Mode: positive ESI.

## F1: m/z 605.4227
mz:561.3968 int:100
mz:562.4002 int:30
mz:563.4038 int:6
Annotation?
[M+Na]+ of C30H62O10: Polidocanol, CCCCCCCCCCCCOCCOCCOCCOCCOCCOCCOCCOCCOCCO, or an isomer much like it.
Structure candidates for C30H62O10 [M+Na]+, most likely first: 90% Polidocanol, CCCCCCCCCCCCOCCOCCOCCOCCOCCOCCOCCOCCOCCO | 10% none of these
Assigned peaks: 561.3968 C28H58NaO9+ loss of C2H4O

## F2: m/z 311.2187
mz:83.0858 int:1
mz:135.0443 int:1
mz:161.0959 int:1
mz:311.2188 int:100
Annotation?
Tentative composition C16H32NaO4+. This spectrum alone may not be enough to confirm it. Energy setting: 25.

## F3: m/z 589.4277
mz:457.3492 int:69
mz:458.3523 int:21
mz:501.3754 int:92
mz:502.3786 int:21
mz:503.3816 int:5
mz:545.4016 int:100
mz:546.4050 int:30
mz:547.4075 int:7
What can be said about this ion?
Tentative composition C30H62NaO9+.
Structure candidates for C30H62O9 [M+Na]+, most likely first: 43% CCCCCCCCCCCCCCOCCOCCOCCOCCOCCOCCOCCOCCO | 57% none of these
Assigned peaks: 457.3492 C24H50NaO6+ | 501.3754 C26H54NaO7+ loss of C4H8O2 | 545.4016 C28H58NaO8+ loss of C2H4O

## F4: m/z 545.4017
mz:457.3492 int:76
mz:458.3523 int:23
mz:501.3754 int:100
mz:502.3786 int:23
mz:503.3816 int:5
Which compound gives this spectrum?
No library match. Ranked ion formulas (unconfirmed): C34H57O3S+, score 0.20.

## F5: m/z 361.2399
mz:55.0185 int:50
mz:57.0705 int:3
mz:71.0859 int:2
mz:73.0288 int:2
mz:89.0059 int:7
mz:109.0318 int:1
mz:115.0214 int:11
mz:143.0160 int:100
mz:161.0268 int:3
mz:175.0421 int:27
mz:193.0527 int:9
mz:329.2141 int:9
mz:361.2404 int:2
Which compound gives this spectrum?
Tentatively methyl 3-(3-dodecoxy-3-oxopropyl)sulfanylpropanoate, CCCCCCCCCCCCOC(=O)CCSCCC(=O)OC or a related isomer (C19H36O4S, [M+H]+). Class: Carboxylic acids and derivatives. Energy setting: 25.
Structure candidates for C19H36O4S [M+H]+, most likely first: 68% methyl 3-(3-dodecoxy-3-oxopropyl)sulfanylpropanoate, CCCCCCCCCCCCOC(=O)CCSCCC(=O)OC | 32% none of these
Assigned peaks: 55.0185 C3H3O+ | 89.0059 C3H5OS+ | 115.0214 C5H7OS+ | 143.0160 C6H7O2S+ | 175.0421 C7H11O3S+ | 193.0527 C7H13O4S+ | 329.2141 C18H33O3S+ loss of CH4O | 361.2404 precursor

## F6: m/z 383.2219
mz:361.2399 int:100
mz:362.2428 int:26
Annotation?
Tentative composition C19H36NaO4S+. This ion alone may not settle the call. Some main peaks are unassigned, so the spectrum may be mixed.

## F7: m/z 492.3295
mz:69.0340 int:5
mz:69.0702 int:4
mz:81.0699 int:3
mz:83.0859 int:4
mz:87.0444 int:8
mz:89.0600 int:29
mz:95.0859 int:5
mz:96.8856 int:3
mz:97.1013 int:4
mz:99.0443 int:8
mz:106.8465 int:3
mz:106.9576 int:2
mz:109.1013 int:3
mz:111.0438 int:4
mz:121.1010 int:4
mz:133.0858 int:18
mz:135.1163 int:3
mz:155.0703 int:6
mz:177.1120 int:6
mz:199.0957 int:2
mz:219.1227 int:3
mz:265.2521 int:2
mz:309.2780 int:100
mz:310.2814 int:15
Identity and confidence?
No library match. No confident formula. By mass alone: 155.0703 C8H11O3+, 133.0858 C6H13O3+, 99.0443 C5H7O2+, 89.0600 C4H9O2+, 87.0444 C4H7O2+. Energy setting: 25.

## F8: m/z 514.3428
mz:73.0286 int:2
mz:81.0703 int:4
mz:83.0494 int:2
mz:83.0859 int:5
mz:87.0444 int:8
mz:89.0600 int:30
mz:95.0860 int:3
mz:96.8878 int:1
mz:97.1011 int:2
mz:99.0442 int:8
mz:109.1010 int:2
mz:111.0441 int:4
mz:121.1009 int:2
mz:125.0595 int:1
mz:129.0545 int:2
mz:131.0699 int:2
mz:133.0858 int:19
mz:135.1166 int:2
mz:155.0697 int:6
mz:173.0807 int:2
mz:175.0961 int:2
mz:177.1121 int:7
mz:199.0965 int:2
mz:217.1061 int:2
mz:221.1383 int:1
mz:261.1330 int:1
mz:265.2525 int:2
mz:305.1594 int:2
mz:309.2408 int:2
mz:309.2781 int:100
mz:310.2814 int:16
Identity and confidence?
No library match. No confident formula. By mass alone: 133.0858 C6H13O3+, 99.0442 C5H7O2+, 89.0600 C4H9O2+, 87.0444 C4H7O2+, 83.0859 C6H11+. Energy setting: 25.

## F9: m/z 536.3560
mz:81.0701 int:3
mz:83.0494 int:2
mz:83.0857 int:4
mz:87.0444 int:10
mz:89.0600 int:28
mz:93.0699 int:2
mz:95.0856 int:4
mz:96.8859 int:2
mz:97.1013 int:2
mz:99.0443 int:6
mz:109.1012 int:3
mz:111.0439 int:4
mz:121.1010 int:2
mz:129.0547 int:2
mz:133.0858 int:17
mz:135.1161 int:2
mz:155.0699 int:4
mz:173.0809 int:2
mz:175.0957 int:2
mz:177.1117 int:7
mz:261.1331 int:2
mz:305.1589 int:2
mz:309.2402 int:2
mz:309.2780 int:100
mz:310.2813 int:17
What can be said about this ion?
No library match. No confident formula. By mass alone: 133.0858 C6H13O3+, 99.0443 C5H7O2+, 89.0600 C4H9O2+, 87.0444 C4H7O2+. Energy setting: 25.

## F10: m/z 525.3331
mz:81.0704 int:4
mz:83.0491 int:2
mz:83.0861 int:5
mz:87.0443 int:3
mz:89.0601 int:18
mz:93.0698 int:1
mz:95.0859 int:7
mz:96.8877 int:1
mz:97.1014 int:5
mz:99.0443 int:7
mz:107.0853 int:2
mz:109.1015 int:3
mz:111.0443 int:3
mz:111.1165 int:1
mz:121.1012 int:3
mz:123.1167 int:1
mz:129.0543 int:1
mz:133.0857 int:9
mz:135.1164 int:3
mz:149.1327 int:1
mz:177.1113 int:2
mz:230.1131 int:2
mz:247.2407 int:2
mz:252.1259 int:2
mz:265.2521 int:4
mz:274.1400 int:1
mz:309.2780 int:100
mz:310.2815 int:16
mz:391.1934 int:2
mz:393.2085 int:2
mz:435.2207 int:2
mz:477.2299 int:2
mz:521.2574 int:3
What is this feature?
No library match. Ranked ion formulas (unconfirmed): C29H50O6P+, score 0.60. If right, neutral C29H49O6P, [M+H]+. If C29H50O6P+: fragment formulas: 309.2780 C20H37O2+, 265.2521 C18H33O+, 99.0443 C5H7O2+, 97.1014 C7H13+, 95.0859 C7H11+, 83.0861 C6H11+, 81.0704 C6H9+. Energy setting: 25.

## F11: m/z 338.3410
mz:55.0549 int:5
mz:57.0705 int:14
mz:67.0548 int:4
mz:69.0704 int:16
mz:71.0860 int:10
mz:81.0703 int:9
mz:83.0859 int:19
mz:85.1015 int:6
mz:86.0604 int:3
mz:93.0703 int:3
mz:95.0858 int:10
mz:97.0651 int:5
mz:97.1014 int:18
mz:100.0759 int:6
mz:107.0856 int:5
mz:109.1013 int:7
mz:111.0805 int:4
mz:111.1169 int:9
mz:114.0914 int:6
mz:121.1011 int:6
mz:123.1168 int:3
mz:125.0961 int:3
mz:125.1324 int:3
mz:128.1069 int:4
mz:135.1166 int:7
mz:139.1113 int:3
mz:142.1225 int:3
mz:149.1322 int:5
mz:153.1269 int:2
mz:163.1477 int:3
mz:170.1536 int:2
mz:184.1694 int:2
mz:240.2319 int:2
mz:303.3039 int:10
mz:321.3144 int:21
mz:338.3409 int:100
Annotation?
Ion C22H44NO+, likely [M+H]+ of C22H43NO; structure open. Class: Fatty Acyls. Energy setting: 25.
Assigned peaks: 55.0549 C4H7+ | 57.0705 C4H9+ | 67.0548 C5H7+ | 69.0704 C5H9+ | 71.0860 C5H11+ | 81.0703 C6H9+ | 83.0859 C6H11+ | 85.1015 C6H13+ | 86.0604 C4H8NO+ | 93.0703 C7H9+ | 95.0858 C7H11+ | 97.0651 C6H9O+ | 97.1014 C7H13+ | 100.0759 C5H10NO+ | 107.0856 C8H11+ | 109.1013 C8H13+ | 111.0805 C7H11O+ | 111.1169 C8H15+ | 114.0914 C6H12NO+ | 121.1011 C9H13+ | 123.1168 C9H15+ | 125.0961 C8H13O+ | 125.1324 C9H17+ | 128.1069 C7H14NO+ | 135.1166 C10H15+ | 139.1113 C9H15O+ | 142.1225 C8H16NO+ | 149.1322 C11H17+ | 153.1269 C10H17O+ | 163.1477 C12H19+ | 170.1536 C10H20NO+ | 184.1694 C11H22NO+ | 240.2319 C15H30NO+ loss of C7H14 | 303.3039 C22H39+ loss of H2O + NH3 | 321.3144 C22H41O+ loss of NH3 | 338.3409 precursor

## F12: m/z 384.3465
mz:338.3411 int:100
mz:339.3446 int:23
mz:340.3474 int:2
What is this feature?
Ion C23H46NO3+, likely [M+H]+ of C23H45NO3; structure open.
Structure candidates for C23H45NO3 [M+H]+, most likely first: 14% 2-amino-8-oxotricosanoic acid, CCCCCCCCCCCCCCCC(=O)CCCCCC(N)C(=O)O | 6% 23-amino-23-oxotricosanoic acid, NC(=O)CCCCCCCCCCCCCCCCCCCCCC(=O)O | 80% none of these
Assigned peaks: 338.3411 C22H44NO+ loss of CH2O2

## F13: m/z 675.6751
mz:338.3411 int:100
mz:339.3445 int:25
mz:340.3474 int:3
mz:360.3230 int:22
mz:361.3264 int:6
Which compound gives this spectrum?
Tentative composition C44H87N2O2+.
Assigned peaks: 338.3411 C22H44NO+

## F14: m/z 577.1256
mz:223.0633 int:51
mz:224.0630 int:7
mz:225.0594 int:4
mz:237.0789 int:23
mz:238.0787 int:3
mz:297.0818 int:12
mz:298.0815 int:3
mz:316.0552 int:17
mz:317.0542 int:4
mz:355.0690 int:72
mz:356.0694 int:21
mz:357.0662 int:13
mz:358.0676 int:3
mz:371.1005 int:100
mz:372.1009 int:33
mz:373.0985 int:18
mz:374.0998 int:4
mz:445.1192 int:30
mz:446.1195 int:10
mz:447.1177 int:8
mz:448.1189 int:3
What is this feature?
Reads as siloxane background ion. This scan alone may not settle the call.

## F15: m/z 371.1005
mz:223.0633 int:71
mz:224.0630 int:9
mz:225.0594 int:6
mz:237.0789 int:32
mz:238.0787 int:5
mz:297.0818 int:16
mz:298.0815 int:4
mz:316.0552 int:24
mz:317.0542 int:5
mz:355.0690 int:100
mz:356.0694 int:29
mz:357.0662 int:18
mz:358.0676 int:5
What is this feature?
Reads as siloxane background ion.

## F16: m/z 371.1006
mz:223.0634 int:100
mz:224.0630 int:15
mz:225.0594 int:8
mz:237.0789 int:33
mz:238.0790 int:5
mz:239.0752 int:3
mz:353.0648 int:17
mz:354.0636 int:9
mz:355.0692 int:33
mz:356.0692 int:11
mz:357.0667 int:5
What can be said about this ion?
Reads as siloxane background ion.
